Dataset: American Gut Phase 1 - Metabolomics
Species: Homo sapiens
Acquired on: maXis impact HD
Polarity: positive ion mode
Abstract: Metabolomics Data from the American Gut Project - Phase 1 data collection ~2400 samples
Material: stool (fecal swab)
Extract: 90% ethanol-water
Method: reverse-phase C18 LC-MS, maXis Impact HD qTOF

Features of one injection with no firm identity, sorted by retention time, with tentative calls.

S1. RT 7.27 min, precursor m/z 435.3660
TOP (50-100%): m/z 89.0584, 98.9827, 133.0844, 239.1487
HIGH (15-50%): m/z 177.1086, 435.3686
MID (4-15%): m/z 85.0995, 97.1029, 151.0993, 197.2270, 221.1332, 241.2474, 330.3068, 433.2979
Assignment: Composition C24H51O6+; not identified further. This scan alone may not settle the call.

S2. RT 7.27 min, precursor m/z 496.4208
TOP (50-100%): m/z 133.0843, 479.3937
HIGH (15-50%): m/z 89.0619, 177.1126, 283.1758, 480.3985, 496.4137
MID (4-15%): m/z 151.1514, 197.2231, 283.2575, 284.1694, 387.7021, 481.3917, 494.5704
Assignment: Best ion formula, uncertain: C26H58NO7+. This scan alone may not settle the call.

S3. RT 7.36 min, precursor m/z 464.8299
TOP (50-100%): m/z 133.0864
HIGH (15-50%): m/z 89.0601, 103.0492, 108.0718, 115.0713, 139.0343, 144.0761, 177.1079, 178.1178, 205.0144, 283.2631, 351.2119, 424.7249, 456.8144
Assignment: Low-mass fragments fit 144.0761 C5H10N3O2+, 133.0864 C6H13O3+, 103.0492 C3H7N2O2+, 89.0601 C4H9O2+. Formula: undetermined. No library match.

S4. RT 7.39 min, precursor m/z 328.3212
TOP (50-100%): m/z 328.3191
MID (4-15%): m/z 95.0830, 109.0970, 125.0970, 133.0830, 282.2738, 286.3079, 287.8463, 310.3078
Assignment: Composition C20H42NO2+; not identified further.

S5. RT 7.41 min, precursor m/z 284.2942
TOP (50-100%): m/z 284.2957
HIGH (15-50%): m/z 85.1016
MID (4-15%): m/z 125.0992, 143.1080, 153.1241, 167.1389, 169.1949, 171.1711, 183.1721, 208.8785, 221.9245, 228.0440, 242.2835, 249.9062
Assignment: Ion C18H38NO+, likely [M+H]+ of C18H37NO; structure open.

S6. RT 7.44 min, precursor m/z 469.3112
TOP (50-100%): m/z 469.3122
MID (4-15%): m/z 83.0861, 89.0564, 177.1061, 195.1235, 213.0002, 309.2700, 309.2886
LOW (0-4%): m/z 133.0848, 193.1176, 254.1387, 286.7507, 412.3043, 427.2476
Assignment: Best ion formula, uncertain: C24H46NaO7+. This ion alone may not settle the call.

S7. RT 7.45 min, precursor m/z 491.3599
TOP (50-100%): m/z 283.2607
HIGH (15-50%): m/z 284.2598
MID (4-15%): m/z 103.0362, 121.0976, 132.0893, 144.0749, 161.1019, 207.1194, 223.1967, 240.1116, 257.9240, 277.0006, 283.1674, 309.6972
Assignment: Composition C26H51O8+; not identified further. This scan alone may not settle the call.

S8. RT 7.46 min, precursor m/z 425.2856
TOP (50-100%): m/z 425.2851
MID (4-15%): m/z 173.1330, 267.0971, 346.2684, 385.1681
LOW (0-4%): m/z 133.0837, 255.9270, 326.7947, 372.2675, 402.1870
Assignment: Best ion formula, uncertain: C22H42NaO6+. This scan alone may not settle the call.

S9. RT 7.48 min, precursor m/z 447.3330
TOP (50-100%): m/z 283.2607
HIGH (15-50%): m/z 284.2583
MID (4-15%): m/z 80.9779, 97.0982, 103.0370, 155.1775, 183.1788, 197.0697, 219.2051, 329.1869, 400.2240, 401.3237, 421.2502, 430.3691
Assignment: Best ion formula, uncertain: C24H47O7+. This scan alone may not settle the call.

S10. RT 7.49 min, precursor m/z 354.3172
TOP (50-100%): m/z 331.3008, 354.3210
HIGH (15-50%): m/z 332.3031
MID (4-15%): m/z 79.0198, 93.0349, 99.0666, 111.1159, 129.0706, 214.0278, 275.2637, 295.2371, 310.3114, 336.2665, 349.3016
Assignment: Low-mass fragments fit 129.0706 C10H9+, 111.1159 C8H15+. Formula: undetermined. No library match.

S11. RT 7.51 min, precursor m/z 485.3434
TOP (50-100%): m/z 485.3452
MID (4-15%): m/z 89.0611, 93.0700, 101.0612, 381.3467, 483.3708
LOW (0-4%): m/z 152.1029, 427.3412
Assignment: Tentatively sacrotride A, CCCCCCC(C)CCCCCCCCCOCC(O)COC1C(O)C(O)C(O)C1O or a related isomer (C25H50O7, [M+Na]+).

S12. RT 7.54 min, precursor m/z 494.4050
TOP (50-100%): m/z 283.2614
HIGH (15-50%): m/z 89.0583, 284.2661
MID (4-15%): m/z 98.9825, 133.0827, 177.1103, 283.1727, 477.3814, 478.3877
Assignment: Composition C26H56NO7+; not identified further. Some main peaks are unassigned, so the spectrum may be mixed.

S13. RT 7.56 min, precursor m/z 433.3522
TOP (50-100%): m/z 283.2623 [C18H35O2+ (loss of C6H14O4)]
HIGH (15-50%): m/z 284.2672
MID (4-15%): m/z 98.9833
Assignment: Likely 2-[2-[2-(2-hydroxyethoxy)ethoxy]ethoxy]ethyl hexadecanoate, CCCCCCCCCCCCCCCC(=O)OCCOCCOCCOCCO or a close isomer (C24H48O6, [M+H]+).
Chance of each structure for C24H48O6 [M+H]+: 2-[2-[2-(2-hydroxyethoxy)ethoxy]ethoxy]ethyl hexadecanoate, CCCCCCCCCCCCCCCC(=O)OCCOCCOCCOCCO: 0.80 | something else: 0.20

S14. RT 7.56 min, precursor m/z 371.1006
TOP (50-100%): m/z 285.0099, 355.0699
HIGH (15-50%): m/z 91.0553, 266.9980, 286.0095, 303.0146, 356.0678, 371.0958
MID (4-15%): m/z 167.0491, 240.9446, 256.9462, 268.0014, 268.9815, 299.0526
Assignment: Likely siloxane background ion.

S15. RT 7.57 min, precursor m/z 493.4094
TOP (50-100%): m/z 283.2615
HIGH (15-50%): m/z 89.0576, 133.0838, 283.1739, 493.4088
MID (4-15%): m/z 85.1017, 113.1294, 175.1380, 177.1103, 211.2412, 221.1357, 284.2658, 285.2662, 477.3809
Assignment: Composition C27H57O7+; not identified further. This scan alone may not settle the call. Some main peaks are unassigned, so the spectrum may be mixed.

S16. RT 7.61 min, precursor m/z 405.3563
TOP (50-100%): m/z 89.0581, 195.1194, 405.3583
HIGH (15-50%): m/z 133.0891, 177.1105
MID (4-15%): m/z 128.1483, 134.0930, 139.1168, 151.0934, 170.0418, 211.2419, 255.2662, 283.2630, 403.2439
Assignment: Best ion formula, uncertain: C23H49O5+. This scan alone may not settle the call. Some main peaks are unassigned, so the spectrum may be mixed.

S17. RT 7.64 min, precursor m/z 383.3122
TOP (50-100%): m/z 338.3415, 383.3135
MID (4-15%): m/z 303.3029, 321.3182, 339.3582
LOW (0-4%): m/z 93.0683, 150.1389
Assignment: Best ion formula, uncertain: C21H44NaO4+. This ion alone may not settle the call.

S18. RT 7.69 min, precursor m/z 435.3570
TOP (50-100%): m/z 98.9841 [H4O4P+]
MID (4-15%): m/z 198.9834, 223.1177, 267.1747, 285.1735, 307.2104, 310.2873, 328.1804, 329.2539, 410.2986, 433.2784
Assignment: Tentatively Tris(2-ethylhexyl)phosphate, CCCCC(CC)COP(=O)(OCC(CC)CCCC)OCC(CC)CCCC or a related isomer (C24H51O4P, [M+H]+). Likely class: Organic phosphoric acids and derivatives. This scan alone may not settle the call.
Chance of each structure for C24H51O4P [M+H]+: Tris(2-ethylhexyl)phosphate, CCCCC(CC)COP(=O)(OCC(CC)CCCC)OCC(CC)CCCC: 0.35 | didodecyl hydrogen phosphate, CCCCCCCCCCCCOP(=O)(O)OCCCCCCCCCCCC: 0.03 | something else: 0.62

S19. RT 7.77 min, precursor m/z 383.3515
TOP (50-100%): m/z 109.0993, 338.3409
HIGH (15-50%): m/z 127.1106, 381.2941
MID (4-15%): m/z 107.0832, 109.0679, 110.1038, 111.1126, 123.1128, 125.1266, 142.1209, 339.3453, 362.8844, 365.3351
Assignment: Composition C24H47O3+; not identified further. This scan alone may not settle the call. Some main peaks are unassigned, so the spectrum may be mixed.

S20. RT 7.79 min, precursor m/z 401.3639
TOP (50-100%): m/z 109.1001 [C8H13+]
HIGH (15-50%): m/z 127.1120 [C8H15O+]
MID (4-15%): m/z 81.0680, 110.1028, 239.2319, 277.1293, 363.9777, 365.3097, 365.3439, 366.3546, 367.3516, 375.0823, 383.3414, 399.2907
Assignment: Best ion formula, uncertain: C24H49O4+. This ion alone may not settle the call.

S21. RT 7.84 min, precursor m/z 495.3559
TOP (50-100%): m/z 311.2944 [C20H39O2+ (loss of C4H13N2O4P)]
HIGH (15-50%): m/z 89.0602, 133.0825, 312.2969
MID (4-15%): m/z 98.9816, 151.1465, 177.1168, 190.1237, 199.1259, 221.1420, 265.1602, 269.2556, 298.2801, 313.1719
Assignment: Best ion formula, uncertain: C24H52N2O6P+. This scan alone may not settle the call.

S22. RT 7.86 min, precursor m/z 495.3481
TOP (50-100%): m/z 311.2925 [C20H39O2+ (loss of C12H8O2)]
HIGH (15-50%): m/z 89.0590, 177.1138, 312.2949
MID (4-15%): m/z 87.0444 [C4H7O2+], 102.0674, 133.0838, 157.1228 [C9H17O2+], 199.1396, 271.3110, 283.2190, 284.8213, 307.1749, 484.8886
Assignment: Best ion formula, uncertain: C32H47O4+. This scan alone may not settle the call.

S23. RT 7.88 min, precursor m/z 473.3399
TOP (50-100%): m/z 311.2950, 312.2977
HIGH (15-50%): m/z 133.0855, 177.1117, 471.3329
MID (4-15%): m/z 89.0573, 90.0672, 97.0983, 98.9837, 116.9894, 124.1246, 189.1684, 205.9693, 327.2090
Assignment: Best ion formula, uncertain: C31H46NaO2+. This scan alone may not settle the call.

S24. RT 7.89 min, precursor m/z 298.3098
TOP (50-100%): m/z 256.2625 [C16H34NO+ (loss of C3H6)], 298.3081 [C19H40NO+ precursor]
HIGH (15-50%): m/z 257.2661
Assignment: Ion C19H40NO+, likely [M+H]+ of C19H39NO; structure open. This scan alone may not settle the call.

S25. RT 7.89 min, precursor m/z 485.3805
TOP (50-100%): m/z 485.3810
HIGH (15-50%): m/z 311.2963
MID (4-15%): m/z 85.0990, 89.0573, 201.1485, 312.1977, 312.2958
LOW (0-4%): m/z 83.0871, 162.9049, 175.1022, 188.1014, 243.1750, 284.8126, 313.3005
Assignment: Best ion formula, uncertain: C28H53O6+. This scan alone may not settle the call.

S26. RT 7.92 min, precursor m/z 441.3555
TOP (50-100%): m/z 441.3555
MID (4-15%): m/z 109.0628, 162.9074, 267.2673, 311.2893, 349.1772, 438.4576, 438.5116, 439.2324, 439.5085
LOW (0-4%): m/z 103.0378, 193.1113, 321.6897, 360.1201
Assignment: Best ion formula, uncertain: C26H49O5+. This scan alone may not settle the call.

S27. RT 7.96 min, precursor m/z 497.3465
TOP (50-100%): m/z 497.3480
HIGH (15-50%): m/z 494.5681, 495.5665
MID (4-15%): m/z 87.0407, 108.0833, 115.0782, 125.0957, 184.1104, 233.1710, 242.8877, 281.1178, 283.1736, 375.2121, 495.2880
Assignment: Best ion formula, uncertain: C28H49O7+. This scan alone may not settle the call.

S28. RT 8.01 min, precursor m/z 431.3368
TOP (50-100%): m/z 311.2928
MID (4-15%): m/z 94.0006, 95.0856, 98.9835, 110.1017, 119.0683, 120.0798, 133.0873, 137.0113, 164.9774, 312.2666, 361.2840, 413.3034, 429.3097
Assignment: Low-mass fragments fit 120.0798 C8H10N+, 95.0856 C7H11+. Formula: undetermined. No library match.

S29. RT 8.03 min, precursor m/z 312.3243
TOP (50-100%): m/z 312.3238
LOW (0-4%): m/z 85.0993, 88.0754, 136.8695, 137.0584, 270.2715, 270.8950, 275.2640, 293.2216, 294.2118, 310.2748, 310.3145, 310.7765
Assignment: Best ion formula, uncertain: C20H42NO+. This scan alone may not settle the call.
